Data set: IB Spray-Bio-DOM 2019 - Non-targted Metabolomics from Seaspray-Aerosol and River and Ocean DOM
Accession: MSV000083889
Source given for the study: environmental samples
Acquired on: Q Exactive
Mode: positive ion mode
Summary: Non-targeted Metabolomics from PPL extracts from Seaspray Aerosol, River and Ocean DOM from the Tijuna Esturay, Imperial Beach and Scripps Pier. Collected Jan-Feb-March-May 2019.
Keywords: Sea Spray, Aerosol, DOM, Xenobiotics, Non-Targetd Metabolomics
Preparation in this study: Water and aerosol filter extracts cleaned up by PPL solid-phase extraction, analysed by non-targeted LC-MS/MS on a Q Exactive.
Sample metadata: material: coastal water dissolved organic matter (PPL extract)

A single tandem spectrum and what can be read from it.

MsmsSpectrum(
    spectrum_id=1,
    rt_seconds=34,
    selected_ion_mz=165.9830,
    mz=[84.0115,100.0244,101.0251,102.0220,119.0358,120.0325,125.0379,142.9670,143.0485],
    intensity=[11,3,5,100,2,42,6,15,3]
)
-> Probably not a sample metabolite as such: iron adduct ion, FeC5H6N2O+. A better scan would help confirm this.
